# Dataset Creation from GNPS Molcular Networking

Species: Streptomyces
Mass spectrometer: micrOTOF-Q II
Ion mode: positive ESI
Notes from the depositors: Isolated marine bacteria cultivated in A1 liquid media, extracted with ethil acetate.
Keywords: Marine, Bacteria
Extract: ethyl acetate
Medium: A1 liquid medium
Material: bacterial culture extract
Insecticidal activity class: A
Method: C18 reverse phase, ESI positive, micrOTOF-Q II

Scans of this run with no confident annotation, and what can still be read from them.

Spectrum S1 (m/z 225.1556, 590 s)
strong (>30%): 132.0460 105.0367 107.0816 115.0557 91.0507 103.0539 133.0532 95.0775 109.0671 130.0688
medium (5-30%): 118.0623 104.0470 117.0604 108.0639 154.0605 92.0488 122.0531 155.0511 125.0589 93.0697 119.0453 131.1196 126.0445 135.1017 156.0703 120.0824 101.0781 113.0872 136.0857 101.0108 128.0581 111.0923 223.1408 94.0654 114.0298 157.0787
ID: Low-mass fragments fit 108.0639 C3H10NO3+.

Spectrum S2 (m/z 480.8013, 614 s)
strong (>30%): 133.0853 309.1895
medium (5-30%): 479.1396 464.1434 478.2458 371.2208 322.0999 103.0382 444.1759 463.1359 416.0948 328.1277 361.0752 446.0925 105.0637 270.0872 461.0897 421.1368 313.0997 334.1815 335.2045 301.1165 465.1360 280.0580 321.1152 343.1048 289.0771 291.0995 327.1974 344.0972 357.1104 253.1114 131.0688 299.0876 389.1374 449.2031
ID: Low-mass fragments fit 105.0637 C3H9N2O2+, 103.0382 C4H7O3+.

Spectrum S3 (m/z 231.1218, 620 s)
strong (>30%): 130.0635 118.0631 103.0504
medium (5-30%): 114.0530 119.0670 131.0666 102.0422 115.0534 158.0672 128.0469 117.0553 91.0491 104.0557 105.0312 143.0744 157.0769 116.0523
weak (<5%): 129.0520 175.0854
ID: Ion formula probably C10H16N4NaO+. Estimated probability 0.51.
Fragment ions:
128.0469 = C7H7NNa+ (loss of C3H9N3O)
157.0769 = C10H9N2+ (loss of H7N2NaO)
158.0672 = C7H9N3Na+ (loss of C3H7NO)

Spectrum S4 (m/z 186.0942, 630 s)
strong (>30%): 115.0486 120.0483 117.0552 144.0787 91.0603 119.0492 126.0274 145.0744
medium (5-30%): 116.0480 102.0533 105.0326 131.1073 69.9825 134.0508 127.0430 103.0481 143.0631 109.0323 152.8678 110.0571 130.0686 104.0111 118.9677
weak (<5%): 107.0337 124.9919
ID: Low-mass fragments fit 103.0481 C3H7N2O2+.

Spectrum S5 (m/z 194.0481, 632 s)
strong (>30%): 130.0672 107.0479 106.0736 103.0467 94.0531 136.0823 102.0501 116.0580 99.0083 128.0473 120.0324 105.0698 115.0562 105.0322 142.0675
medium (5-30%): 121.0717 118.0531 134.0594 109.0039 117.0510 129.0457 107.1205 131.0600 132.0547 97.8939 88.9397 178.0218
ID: Low-mass fragments fit 105.0698 C8H9+.

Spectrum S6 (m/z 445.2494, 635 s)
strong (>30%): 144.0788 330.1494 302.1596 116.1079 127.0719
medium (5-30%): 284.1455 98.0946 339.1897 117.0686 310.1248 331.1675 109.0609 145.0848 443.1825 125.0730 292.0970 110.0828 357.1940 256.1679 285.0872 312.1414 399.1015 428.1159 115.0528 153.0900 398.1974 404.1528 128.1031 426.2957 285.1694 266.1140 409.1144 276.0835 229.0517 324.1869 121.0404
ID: Low-mass fragments fit 116.1079 C6H14NO+, 98.0946 C6H12N+.

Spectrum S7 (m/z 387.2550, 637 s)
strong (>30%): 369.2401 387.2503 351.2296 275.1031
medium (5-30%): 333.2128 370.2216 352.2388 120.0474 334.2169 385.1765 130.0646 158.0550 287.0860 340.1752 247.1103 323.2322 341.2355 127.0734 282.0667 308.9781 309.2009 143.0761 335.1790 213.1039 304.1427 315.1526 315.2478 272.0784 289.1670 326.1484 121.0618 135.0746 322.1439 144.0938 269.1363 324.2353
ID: Ion formula probably C24H35O4+.

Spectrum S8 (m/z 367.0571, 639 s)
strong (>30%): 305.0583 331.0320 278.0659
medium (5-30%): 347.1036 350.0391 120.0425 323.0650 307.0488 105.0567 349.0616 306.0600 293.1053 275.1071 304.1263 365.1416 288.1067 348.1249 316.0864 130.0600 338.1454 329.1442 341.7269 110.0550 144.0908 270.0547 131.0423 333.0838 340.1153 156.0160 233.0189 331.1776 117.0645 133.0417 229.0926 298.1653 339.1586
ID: Losses from the precursor: 2 H2O to 331.0320, CO2 to 323.0650.

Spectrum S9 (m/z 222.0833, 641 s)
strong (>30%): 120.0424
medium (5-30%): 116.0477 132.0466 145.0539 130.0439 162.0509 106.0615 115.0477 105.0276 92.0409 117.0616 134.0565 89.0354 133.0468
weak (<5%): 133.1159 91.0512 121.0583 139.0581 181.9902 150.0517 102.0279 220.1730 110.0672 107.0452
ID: Unassigned.

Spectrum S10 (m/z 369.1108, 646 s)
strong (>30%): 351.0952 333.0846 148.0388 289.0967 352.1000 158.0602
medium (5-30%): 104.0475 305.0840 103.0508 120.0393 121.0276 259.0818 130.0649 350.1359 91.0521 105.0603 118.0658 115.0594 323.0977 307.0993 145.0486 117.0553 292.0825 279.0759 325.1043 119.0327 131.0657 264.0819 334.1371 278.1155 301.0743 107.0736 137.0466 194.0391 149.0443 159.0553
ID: Tentatively CCc1cc(-c2n[nH]c(C(=O)O)c2-c2ccc3c(c2)OCO3)c(O)cc1O (C19H16N2O6, [M+H]+). Estimated probability 0.58.
Structure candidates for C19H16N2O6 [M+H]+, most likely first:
58% CCc1cc(-c2n[nH]c(C(=O)O)c2-c2ccc3c(c2)OCO3)c(O)cc1O
42% not listed
Fragment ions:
91.0521 = C7H7+
103.0508 = C3H7N2O2+
104.0475 = C7H6N+
117.0553 = C5H9O3+
118.0658 = C8H8N+
119.0327 = C4H7O4+
121.0276 = C7H5O2+
130.0649 = C9H8N+
145.0486 = C6H9O4+
148.0388 = C8H6NO2+
158.0602 = C10H8NO+
159.0553 = C9H7N2O+
278.1155 = C18H16NO2+ (loss of CHNO4)
279.0759 = C16H11N2O3+ (loss of C3H6O3)
289.0967 = C18H13N2O2+ (loss of CH4O4)
323.0977 = C18H15N2O4+ (loss of CH2O2)
333.0846 = C19H13N2O4+ (loss of 2 H2O)
351.0952 = C19H15N2O5+ (loss of H2O)

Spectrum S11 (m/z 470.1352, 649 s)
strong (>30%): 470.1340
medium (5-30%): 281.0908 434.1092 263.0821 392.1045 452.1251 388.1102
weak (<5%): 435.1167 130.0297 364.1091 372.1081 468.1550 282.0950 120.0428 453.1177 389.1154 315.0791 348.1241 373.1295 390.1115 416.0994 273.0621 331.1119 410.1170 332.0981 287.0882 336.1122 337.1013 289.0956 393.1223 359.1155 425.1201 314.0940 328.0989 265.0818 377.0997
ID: Formula candidates: C26H20N3O6+, score 0.14. Losses from the precursor: 2 H2O to 434.1092.

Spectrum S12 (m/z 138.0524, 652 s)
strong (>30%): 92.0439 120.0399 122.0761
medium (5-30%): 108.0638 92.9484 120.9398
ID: Losses from the precursor: H2O to 120.0399.

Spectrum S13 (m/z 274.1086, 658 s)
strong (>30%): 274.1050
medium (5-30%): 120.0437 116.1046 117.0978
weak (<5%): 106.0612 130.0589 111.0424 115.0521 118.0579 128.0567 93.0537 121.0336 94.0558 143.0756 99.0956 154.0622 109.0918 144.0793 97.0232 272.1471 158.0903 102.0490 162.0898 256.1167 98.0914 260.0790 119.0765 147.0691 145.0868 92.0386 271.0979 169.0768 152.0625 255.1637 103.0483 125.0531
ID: Low-mass fragments fit 103.0483 C3H7N2O2+, 93.0537 C3H9O3+.

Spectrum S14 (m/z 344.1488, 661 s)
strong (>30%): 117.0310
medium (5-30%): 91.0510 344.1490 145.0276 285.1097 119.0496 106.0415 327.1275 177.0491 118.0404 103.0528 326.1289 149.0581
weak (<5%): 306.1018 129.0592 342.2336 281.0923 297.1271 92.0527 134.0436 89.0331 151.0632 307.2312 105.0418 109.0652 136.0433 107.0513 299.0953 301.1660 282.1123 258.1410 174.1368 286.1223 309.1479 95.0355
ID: Ion formula probably C19H22NO5+. Much of the strong signal is not assigned to this ion.

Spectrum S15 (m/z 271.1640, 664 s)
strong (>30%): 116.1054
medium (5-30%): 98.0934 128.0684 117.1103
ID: Formula candidates: C13H23N2O4+, score 0.13.

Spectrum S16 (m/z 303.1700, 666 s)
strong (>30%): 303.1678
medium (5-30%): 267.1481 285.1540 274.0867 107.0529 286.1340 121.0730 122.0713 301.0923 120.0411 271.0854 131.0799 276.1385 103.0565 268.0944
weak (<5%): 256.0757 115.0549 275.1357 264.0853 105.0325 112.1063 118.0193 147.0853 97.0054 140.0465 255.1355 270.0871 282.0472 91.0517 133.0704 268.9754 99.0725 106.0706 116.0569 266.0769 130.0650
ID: Losses from the precursor: C2H4 to 275.1357, 2 H2O to 267.1481. Low-mass fragments fit 130.0650 C9H8N+.
